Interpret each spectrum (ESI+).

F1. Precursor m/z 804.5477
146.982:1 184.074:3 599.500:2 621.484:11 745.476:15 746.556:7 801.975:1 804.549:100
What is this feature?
Ion C44H80NNaO8P+, likely [M+Na]+ of C44H80NO8P; structure open. Class: Glycerophospholipids. Retention 6.1 min.
Peaks: 146.982 C2H5NaO4P+; 745.476 C41H71NaO8P+ (loss of C3H9N); 804.549 C44H80NNaO8P+ precursor

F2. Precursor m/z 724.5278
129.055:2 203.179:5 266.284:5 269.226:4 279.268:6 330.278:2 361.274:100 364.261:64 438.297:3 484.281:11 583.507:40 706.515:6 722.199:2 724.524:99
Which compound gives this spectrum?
Tentatively the lipid PE O-36:5 (C41H74NO7P, [M+H]+). Retention 6.7 min.
Peaks: 203.179 C15H23+; 266.284 C18H36N+; 269.226 C20H29+; 279.268 C19H35O+; 361.274 C23H37O3+; 364.261 C18H39NO4P+; 484.281 C25H43NO6P+; 583.507 C39H67O3+ (loss of C2H8NO4P); 706.515 C41H73NO6P+ (loss of H2O); 724.524 C41H75NO7P+ precursor

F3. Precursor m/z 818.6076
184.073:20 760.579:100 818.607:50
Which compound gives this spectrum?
Tentatively the lipid PC O-40:7 (C48H84NO7P, [M+H]+). Retention 6.7 min.
Peaks: 184.073 C5H15NO4P+; 818.607 C48H85NO7P+ precursor

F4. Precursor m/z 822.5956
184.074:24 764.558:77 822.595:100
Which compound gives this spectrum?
Best ion formula, uncertain: C47H85NO8P+. Retention 6.2 min.
Peaks: 184.074 C5H15NO4P+; 764.558 C44H79NO7P+ (loss of C3H6O); 822.595 C47H85NO8P+ precursor

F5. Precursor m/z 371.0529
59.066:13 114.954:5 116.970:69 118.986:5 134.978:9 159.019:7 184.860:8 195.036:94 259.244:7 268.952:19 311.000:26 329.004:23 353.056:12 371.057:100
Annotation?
Likely metal adduct ion. Retention 6.2 min.

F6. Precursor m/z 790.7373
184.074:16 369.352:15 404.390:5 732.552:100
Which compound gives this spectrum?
Best ion formula, uncertain: C54H96NO2+. Much of the strong signal is not assigned to this ion. Retention 6.1 min.

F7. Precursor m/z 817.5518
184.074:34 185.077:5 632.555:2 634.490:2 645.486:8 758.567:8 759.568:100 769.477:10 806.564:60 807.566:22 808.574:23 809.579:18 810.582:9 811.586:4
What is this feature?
Best ion formula, uncertain: C45H80NNaO8P+. What was isolated is the M+1 isotope of that ion. Retention 6.2 min.

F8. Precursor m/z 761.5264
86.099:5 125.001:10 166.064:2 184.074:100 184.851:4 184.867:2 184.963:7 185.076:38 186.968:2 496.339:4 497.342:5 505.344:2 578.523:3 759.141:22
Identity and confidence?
Tentatively the lipid SM 38:8;O3 (C43H73N2O7P, [M+H]+). This scan alone may not settle the call. Retention 6.8 min.
Peaks: 125.001 C2H6O4P+; 184.074 C5H15NO4P+

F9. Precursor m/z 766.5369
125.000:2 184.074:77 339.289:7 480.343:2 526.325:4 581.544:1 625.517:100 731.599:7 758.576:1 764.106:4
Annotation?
Composition C43H77NO8P+; not identified further. Retention 6.5 min.

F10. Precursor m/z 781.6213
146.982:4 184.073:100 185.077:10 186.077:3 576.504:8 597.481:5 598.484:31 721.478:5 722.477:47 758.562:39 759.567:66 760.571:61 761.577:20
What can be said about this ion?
Tentatively the lipid SM 40:4;O2 (C45H85N2O6P, [M+H]+). Retention 6.5 min.

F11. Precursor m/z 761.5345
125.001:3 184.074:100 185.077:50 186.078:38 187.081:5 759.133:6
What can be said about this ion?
Best ion formula, uncertain: C40H78N2O9P+. This scan alone may not settle the call. Retention 6.4 min.
Peaks: 184.074 C5H15NO4P+; 186.078 C8H12NO4+

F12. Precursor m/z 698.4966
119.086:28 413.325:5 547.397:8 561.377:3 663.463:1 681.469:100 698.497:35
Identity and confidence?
Best ion formula, uncertain: C42H68NO7+. Retention 6.2 min.
Candidates for C42H64O7 [M+NH4]+, with the chance of each: 0.14 CCCCCCCCCCCCCCCCCC(=O)OCC(O)C1OC(c2ccc(C)c(C)c2)OC2COC(c3ccc(C)c(C)c3)OC21; 0.86 not listed
Peaks: 119.086 C9H11+; 413.325 C24H45O5+; 547.397 C33H55O6+ (loss of C9H13NO); 681.469 C42H65O7+ (loss of NH3); 698.497 C42H68NO7+ precursor

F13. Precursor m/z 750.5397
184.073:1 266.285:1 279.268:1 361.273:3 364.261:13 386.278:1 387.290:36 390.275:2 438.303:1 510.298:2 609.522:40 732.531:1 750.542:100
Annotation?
Composition C43H77NO7P+; not identified further. Class: Glycerophospholipids. Retention 6.8 min.
Peaks: 361.273 C23H37O3+; 387.290 C25H39O3+; 390.275 C20H41NO4P+; 510.298 C27H45NO6P+; 750.542 C43H77NO7P+ precursor

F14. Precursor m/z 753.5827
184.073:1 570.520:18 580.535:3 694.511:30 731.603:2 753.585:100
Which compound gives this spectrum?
Likely the lipid SM 36:1;O2 (C41H83N2O6P, [M+Na]+). Retention 6.6 min.
Peaks: 694.511 C38H74NNaO6P+ (loss of C3H9N); 753.585 C41H83N2NaO6P+ precursor

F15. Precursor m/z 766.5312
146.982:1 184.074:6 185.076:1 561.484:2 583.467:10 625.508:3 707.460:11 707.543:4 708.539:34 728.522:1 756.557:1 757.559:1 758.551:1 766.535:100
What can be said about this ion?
Composition C41H78NNaO8P+; not identified further. Retention 6.0 min.

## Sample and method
Source: Homo sapiens
Study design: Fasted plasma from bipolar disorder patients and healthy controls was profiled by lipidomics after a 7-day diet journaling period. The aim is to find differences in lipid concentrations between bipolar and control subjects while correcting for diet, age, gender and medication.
Clinical group: bipolar disorder (type I)
Method: positive mode QTOF
Material: fasted plasma
Dataset: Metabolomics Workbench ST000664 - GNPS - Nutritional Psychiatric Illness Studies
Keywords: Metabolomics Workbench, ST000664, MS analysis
